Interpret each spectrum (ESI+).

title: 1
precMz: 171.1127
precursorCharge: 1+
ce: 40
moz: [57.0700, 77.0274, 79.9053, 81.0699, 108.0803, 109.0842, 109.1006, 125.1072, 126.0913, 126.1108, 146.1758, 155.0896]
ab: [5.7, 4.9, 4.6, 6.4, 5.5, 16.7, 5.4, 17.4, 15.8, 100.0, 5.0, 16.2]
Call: Losses from the precursor: CH3NO to 126.0913, CH2O2 to 125.1072. Fragment formulas: 126.0913 C7H12NO+, 125.1072 C7H13N2+, 81.0699 C6H9+, 57.0700 C4H9+. Likely formula C8H14N2O2 ([M+H]+, ion C8H15N2O2+). Much of the strong signal is not assigned to this ion. Observed at 7.3 min.

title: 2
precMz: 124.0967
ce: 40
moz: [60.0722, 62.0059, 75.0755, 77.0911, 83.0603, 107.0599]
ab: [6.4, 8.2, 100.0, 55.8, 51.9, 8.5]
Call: Unknown. The spectrum may be mixed. Observed at 7.3 min.

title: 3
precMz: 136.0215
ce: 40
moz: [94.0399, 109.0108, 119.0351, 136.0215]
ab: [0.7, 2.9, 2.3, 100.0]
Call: Losses from the precursor: HCN to 109.0108. Ion formula probably C7H6NS+. Observed at 7.3 min.

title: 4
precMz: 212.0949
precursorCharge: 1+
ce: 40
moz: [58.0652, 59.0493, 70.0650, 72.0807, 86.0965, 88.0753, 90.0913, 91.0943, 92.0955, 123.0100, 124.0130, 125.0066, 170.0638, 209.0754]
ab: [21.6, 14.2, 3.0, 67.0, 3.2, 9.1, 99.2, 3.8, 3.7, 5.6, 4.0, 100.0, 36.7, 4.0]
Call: Fragment formulas: 123.0100 C3H7O3S+, 90.0913 C4H12NO+, 88.0753 C4H10NO+, 72.0807 C4H10N+, 59.0493 C3H7O+, 58.0652 C3H8N+. Likely formula C7H17NO4S ([M+H]+, ion C7H18NO4S+). (p = 0.74). Observed at 7.3 min.
Possible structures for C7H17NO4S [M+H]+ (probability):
  C[N+](C)(CCO)CCCS(=O)(=O)[O-], p=34%
  CCN(CCO)CCCS(=O)(=O)O (in silico), p=4%
  something else, p=62%

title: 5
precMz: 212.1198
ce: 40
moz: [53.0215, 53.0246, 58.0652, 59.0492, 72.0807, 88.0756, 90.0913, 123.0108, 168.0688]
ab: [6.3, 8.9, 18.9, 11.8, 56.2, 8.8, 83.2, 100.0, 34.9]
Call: Small ions: 72.0807 C4H10N+, 58.0652 C3H8N+. The spectrum may be mixed. Observed at 7.4 min.

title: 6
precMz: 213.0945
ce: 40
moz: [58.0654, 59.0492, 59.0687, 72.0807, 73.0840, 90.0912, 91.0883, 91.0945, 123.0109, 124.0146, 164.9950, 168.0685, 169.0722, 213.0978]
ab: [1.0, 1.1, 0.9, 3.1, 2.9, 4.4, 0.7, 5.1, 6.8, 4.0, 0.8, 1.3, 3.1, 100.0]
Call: Small ions: 90.0912 C4H12NO+, 59.0492 C3H7O+, 58.0654 C3H8N+. The spectrum may be mixed. Observed at 7.4 min.

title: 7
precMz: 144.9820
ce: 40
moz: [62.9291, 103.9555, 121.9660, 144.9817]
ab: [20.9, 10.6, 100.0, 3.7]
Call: Likely inorganic or metal-containing ion. (p = 0.80). Observed at 7.4 min.

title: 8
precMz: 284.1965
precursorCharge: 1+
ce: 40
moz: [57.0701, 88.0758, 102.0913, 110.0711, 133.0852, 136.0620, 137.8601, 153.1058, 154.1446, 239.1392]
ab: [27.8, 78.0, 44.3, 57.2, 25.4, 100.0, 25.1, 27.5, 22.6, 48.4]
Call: Losses from the precursor: C2H7N to 239.1392. Small ions: 110.0711 C5H8N3+, 102.0913 C5H12NO+, 88.0758 C4H10NO+, 57.0701 C4H9+. Commonly read as 110.0711 (histidine immonium), though other structures fit. Observed at 7.4 min.

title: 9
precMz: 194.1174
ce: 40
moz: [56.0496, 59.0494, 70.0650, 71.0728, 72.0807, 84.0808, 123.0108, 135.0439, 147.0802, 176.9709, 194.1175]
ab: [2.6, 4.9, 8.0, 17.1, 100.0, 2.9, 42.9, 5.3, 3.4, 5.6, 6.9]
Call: Small ions: 72.0807 C4H10N+, 70.0650 C4H8N+. The spectrum may be mixed. Observed at 7.4 min.

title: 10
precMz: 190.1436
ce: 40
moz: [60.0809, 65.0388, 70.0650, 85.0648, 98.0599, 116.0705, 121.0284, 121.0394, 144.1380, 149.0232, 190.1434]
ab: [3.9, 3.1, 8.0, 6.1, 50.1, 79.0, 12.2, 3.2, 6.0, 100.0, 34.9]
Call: Fragment formulas: 116.0705 C5H10NO2+, 98.0599 C5H8NO+. Ion formula C9H20NO3+; adduct and structure open. (p = 1.00) The spectrum may be mixed. Observed at 7.4 min.

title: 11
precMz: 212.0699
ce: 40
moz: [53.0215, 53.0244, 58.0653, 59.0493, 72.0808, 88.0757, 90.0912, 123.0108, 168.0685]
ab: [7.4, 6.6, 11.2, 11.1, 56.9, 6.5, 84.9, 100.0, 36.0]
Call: Small ions: 90.0912 C4H12NO+, 88.0757 C4H10NO+, 72.0808 C4H10N+, 59.0493 C3H7O+, 58.0653 C3H8N+. The spectrum may be mixed. Observed at 7.4 min.

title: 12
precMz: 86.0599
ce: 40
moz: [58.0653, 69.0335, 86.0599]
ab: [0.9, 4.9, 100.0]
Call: Losses from the precursor: NH3 to 69.0335, CO to 58.0653. Assigned ions: 69.0335 C4H5O+, 58.0653 C3H8N+. Likely formula C4H7NO ([M+H]+, ion C4H8NO+). (p = 0.87). Observed at 7.4 min.

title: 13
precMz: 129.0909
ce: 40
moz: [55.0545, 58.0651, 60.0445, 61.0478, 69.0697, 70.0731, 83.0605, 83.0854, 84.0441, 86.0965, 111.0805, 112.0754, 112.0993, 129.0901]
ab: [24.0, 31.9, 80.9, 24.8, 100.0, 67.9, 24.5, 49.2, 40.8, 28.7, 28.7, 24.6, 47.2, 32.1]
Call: Losses from the precursor: H2O to 111.0805, CH2O2 to 83.0854, C2H4O2 to 69.0697. Small ions: 111.0805 C7H11O+, 84.0441 C4H6NO+, 83.0854 C6H11+, 83.0605 C4H7N2+, 69.0697 C5H9+, 60.0445 C2H6NO+, 58.0651 C3H8N+, 55.0545 C4H7+. Commonly read as 84.0441 (glutamate or glutamine fragment), though other structures fit. Observed at 7.4 min.

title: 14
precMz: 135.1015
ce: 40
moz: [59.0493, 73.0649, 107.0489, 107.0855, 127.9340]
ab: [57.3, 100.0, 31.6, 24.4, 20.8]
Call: Fragments: 73.0649 C4H9O+, 59.0493 C3H7O+. Likely formula C6H14O3 ([M+H]+, ion C6H15O3+). Likely class: Organooxygen compounds. (p = 0.71). Observed at 7.4 min.
Possible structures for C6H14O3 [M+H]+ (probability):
  Diglyme, COCCOCCOC, p=30%
  1,2,6-Hexanetriol, OCCCCC(O)CO, p=19%
  1-(1-methoxypropoxy)ethanol, CCC(OC)OC(C)O, p=7%
  something else, p=44%

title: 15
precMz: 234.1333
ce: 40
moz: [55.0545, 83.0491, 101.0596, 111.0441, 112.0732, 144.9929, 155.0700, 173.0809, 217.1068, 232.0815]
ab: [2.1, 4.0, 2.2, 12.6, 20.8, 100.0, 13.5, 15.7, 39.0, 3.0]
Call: Losses from the precursor: NH3 to 217.1068. Fragments: 217.1068 C10H17O5+, 173.0809 C8H13O4+, 155.0700 C8H11O3+. Ion formula C10H20NO5+; adduct and structure open. The spectrum may be mixed. Observed at 7.4 min.

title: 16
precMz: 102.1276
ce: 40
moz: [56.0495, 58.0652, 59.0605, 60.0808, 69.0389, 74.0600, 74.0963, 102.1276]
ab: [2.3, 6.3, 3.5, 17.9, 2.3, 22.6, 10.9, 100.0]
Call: Losses from the precursor: C2H4 to 74.0963, C3H6 to 60.0808. Peaks explained: 74.0963 C4H12N+, 60.0808 C3H10N+. Ion formula C6H16N+; adduct and structure open. Likely class: Organonitrogen compounds. Possibly formed in the source. (p = 1.00) The spectrum may be mixed. Observed at 7.4 min.

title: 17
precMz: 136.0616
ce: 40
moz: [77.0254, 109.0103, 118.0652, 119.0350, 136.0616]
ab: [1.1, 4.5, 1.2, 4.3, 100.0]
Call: Losses from the precursor: NH3 to 119.0350. Ion formula C5H6N5+; adduct and structure open. The spectrum may be mixed. Observed at 7.4 min.

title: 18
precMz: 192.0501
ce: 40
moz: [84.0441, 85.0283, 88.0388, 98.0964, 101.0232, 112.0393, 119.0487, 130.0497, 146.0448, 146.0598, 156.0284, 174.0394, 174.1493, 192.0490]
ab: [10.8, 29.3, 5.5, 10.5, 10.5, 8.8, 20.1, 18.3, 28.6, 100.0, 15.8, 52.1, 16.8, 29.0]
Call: Losses from the precursor: H2O to 174.0394. Peaks explained: 174.0394 C6H8NO5+, 146.0448 C5H8NO4+, 130.0497 C5H8NO3+, 85.0283 C4H5O2+. Ion formula C6H10NO6+; adduct and structure open. (p = 1.00) The spectrum may be mixed. Observed at 7.4 min.

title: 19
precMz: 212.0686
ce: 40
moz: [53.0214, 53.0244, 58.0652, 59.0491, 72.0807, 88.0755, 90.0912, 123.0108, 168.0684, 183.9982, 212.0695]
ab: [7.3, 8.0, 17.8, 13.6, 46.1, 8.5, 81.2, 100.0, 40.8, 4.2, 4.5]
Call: Small ions: 90.0912 C4H12NO+, 88.0755 C4H10NO+, 72.0807 C4H10N+, 59.0491 C3H7O+, 58.0652 C3H8N+. The spectrum may be mixed. Observed at 7.4 min.

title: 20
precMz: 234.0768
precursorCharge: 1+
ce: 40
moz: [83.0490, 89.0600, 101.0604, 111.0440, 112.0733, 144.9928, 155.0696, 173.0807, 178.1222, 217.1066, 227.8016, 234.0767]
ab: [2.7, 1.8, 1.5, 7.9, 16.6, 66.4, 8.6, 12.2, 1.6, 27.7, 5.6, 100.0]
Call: Fragments: 144.9928 C3H6NaO3S+, 112.0733 C4H11NNaO+, 111.0440 C6H7O2+, 83.0490 C5H7O+. Likely formula C7H17NO4S ([M+Na]+, ion C7H17NNaO4S+). Likely class: Organic sulfonic acids and derivatives. (p = 0.76). Observed at 7.4 min.
Possible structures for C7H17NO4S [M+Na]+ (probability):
  C[N+](C)(CCO)CCCS(=O)(=O)[O-], p=35%
  something else, p=65%

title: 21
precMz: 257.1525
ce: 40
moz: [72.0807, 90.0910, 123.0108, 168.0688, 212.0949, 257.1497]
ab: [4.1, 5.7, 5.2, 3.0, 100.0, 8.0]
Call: Losses from the precursor: C2H7N to 212.0949. Small ions: 90.0910 C4H12NO+. Observed at 7.4 min.

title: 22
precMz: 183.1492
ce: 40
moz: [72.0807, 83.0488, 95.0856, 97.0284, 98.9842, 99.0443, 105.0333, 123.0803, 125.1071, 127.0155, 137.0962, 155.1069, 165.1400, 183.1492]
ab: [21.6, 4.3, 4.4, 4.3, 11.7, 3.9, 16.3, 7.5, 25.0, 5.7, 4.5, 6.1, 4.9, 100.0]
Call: Assigned ions: 125.1071 C7H13N2+, 72.0807 C4H10N+. Ion formula probably C10H19N2O+. (p = 0.79). Observed at 7.4 min.

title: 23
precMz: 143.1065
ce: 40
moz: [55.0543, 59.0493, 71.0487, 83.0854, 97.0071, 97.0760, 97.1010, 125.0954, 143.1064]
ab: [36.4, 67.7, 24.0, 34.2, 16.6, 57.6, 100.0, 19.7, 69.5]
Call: Losses from the precursor: H2O to 125.0954, CH2O2 to 97.1010, C2H4O2 to 83.0854. Peaks explained: 97.1010 C7H13+, 83.0854 C6H11+, 59.0493 C3H7O+, 55.0543 C4H7+. Likely formula C8H14O2 ([M+H]+, ion C8H15O2+). (p = 0.80). Observed at 7.5 min.
Possible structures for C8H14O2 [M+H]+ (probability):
  Cyclohexylacetic acid, O=C(O)CC1CCCCC1, p=12%
  Cycloheptanecarboxylic acid, O=C(O)C1CCCCCC1, p=5%
  something else, p=83%

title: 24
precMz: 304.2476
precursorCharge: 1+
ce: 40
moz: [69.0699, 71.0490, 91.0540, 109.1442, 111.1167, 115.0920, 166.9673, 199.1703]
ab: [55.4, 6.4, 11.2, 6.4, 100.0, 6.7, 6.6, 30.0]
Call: Fragment formulas: 111.1167 C8H15+, 91.0540 C7H7+, 69.0699 C5H9+. [M+NH4]+ of C16H30O4; probably 2,2,4-Trimethyl-1,3-pentadienol diisobutyrate, CC(C)C(=O)OCC(C)(C)C(OC(=O)C(C)C)C(C)C or a near isomer. Likely class: Carboxylic acids and derivatives. (p = 0.80). Observed at 7.5 min.
Possible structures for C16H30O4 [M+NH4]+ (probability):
  2,2,4-Trimethyl-1,3-pentadienol diisobutyrate, CC(C)C(=O)OCC(C)(C)C(OC(=O)C(C)C)C(C)C, p=44%
  something else, p=56%

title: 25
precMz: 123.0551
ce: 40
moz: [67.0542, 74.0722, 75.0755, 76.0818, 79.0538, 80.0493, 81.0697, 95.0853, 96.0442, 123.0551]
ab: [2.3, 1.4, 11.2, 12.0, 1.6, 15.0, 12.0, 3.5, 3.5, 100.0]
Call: Losses from the precursor: HCN to 96.0442, HNCO to 80.0493. Peaks explained: 96.0442 C5H6NO+, 80.0493 C5H6N+, 67.0542 C5H7+. Tentatively Nicotinamide, NC(=O)c1cccnc1 (C6H6N2O, [M+H]+). Observed at 7.5 min.

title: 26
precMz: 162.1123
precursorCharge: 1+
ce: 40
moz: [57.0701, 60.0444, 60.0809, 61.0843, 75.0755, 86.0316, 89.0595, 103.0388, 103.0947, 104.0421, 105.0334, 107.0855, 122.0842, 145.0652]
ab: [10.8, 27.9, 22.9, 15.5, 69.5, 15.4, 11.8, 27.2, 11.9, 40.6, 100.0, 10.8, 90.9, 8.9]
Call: Losses from the precursor: C3H9N to 103.0388. Main product ions: 103.0388 C4H7O3+, 89.0595 C4H9O2+, 60.0809 C3H10N+, 60.0444 C2H6NO+, 57.0701 C4H9+. Ion formula C7H16NO3+; adduct and structure open. Much of the strong signal is not assigned to this ion. Observed at 7.5 min.

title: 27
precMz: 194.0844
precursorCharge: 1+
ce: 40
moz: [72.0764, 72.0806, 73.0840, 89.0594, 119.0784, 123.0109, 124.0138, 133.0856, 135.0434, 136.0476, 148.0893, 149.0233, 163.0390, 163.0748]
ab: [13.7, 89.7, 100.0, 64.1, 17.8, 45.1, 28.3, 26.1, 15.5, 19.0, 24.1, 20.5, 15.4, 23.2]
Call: Main product ions: 123.0109 C3H7O3S+, 89.0594 C4H9O2+, 72.0806 C4H10N+. Ion formula probably C7H16NO3S+. Much of the strong signal is not assigned to this ion. Observed at 7.5 min.

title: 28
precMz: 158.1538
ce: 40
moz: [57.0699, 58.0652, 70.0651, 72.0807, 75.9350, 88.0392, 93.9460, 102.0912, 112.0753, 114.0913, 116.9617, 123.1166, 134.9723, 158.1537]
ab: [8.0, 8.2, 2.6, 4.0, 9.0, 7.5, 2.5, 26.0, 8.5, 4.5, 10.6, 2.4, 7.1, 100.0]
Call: Losses from the precursor: C4H8 to 102.0912. Peaks explained: 102.0912 C5H12NO+, 58.0652 C3H8N+, 57.0699 C4H9+. Ion formula probably C9H20NO+. (p = 0.59). Observed at 7.5 min.

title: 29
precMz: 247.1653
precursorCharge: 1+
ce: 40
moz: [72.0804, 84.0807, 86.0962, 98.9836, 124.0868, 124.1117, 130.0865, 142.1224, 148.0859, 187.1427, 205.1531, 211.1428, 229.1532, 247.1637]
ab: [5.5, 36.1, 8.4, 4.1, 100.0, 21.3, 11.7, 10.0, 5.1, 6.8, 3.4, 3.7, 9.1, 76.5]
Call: Ion formula probably C11H23N2O4+. Observed at 7.5 min.

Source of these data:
Mass spectrometer: Thermo Q Exactive HF-X Orbitrap
Study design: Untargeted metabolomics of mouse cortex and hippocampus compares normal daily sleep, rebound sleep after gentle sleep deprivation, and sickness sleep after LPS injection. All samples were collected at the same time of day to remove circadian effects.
Method: data-dependent MS/MS, positive mode
Run type: pooled QC
Run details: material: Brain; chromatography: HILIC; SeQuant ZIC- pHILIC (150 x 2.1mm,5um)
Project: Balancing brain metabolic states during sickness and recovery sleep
